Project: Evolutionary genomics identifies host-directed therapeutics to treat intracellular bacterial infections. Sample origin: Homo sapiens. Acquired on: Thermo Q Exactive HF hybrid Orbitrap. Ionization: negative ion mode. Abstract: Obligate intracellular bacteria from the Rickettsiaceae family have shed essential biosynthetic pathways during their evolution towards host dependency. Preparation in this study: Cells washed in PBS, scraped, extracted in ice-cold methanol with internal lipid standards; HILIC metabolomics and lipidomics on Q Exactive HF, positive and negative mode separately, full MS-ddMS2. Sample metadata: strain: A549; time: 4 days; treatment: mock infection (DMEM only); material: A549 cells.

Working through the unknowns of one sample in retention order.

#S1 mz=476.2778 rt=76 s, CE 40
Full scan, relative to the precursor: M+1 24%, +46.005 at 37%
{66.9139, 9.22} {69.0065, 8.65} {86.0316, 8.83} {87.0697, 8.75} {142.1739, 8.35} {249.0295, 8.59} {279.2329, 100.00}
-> Probably LPE 18:2, C23H44NO7P, as [M-H]-. A better scan would help confirm this. (p = 0.75).
Fragment ions: 279.2329 = C18H31O2-

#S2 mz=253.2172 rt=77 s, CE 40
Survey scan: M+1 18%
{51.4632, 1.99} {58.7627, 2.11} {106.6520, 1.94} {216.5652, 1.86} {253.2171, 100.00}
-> Tentative composition C16H29O2-. A better scan would help confirm this.

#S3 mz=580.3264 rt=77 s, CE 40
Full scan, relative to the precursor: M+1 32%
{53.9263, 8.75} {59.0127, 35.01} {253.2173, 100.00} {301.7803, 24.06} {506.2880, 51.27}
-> Likely formula C26H50NO8P ([M+HCOO]-, ion C27H51NO10P-). Class: Glycerophospholipids. (p = 0.86).
Fragment ions: 253.2173 = C16H29O2- | 506.2880 = C24H45NO8P- (loss of C3H6O2)

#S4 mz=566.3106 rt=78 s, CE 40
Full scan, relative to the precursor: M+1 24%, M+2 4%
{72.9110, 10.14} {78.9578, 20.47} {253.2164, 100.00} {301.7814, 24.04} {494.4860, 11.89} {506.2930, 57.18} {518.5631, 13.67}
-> Tentative composition C26H49NO10P-. A better scan would help confirm this.

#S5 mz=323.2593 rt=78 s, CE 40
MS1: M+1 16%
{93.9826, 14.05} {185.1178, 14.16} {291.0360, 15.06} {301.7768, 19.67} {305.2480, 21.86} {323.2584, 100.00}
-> Ion formula C20H35O3-; adduct and structure open. A better scan would help confirm this.

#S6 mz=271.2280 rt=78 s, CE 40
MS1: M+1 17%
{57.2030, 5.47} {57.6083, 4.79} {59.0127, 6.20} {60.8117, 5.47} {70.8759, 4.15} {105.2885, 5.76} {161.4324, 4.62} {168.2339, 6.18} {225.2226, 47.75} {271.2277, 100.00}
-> Ion formula C16H31O3-; adduct and structure open. Class: Fatty Acyls. (p = 1.00).
Fragment ions: 225.2226 = C15H29O- (loss of CH2O2) | 271.2277 = C16H31O3- (precursor)

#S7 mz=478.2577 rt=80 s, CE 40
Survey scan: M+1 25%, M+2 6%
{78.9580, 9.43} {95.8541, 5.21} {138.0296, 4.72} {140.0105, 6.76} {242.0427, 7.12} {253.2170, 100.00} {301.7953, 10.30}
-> Likely formula C22H42NO8P ([M-H]-, ion C22H41NO8P-). A better scan would help confirm this. (p = 0.75).
Structure candidates for C22H42NO8P [M-H]-, most likely first: CCCCCCC=CCCCCCCCC(=O)OCCCOP(=O)(O)OCC(N)C(=O)O, p=0.26 | CCCCCC=CCCCCCCCC(=O)NCCOP(=O)(O)OCC(O)COC(C)=O, p=0.03 | something else, p=0.71
Fragment ions: 78.9580 = O3P- | 242.0427 = C6H13NO7P- | 253.2170 = C16H29O2-

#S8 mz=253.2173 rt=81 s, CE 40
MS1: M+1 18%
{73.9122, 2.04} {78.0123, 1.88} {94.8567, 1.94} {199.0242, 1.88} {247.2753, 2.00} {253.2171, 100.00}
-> Tentative composition C16H29O2-. A better scan would help confirm this.

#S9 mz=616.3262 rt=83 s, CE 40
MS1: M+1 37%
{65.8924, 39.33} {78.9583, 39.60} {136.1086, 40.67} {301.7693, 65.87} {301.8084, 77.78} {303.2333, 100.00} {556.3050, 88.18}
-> Tentative composition C30H51NO10P-. A better scan would help confirm this. (p = 0.69).
Fragment ions: 78.9583 = O3P- | 303.2333 = C20H31O2- | 556.3050 = C28H47NO8P- (loss of C2H4O2)

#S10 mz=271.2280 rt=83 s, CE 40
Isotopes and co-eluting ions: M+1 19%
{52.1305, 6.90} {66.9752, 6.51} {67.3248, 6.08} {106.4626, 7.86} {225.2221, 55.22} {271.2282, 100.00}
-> Ion formula C16H31O3-; adduct and structure open. Class: Fatty Acyls. A better scan would help confirm this. (p = 0.98).
Fragment ions: 225.2221 = C15H29O- (loss of CH2O2) | 271.2282 = C16H31O3- (precursor)

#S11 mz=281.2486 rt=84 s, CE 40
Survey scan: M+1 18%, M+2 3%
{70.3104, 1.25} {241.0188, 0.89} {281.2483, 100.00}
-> Tentative composition C18H33O2-. A better scan would help confirm this.

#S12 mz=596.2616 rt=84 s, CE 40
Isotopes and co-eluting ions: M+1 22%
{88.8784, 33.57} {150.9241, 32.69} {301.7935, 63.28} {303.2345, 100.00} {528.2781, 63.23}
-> Tentative composition C27H44NNaO10P-. Another ion of the same compound would help confirm this.

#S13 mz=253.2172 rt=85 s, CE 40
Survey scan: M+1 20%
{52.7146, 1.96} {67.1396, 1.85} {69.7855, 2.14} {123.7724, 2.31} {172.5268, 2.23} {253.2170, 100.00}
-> Tentative composition C16H29O2-. A better scan would help confirm this.

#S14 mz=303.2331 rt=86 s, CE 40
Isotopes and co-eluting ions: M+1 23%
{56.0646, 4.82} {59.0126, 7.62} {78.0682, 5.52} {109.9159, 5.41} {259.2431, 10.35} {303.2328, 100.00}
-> Likely formula C20H32O2 ([M-H]-, ion C20H31O2-).

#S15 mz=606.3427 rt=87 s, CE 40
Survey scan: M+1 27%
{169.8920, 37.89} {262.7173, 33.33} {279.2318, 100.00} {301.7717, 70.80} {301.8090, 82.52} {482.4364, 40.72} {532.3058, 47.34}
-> Likely formula C28H52NO8P ([M+HCOO]-, ion C29H53NO10P-). Some main peaks are unassigned, so the spectrum may be mixed.

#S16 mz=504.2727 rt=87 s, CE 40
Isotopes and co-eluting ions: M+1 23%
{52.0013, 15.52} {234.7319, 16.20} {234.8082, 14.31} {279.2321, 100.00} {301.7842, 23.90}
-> Tentative formulas, best first: C26H38N3O7- (score 0.10, explains 38%). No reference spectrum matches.
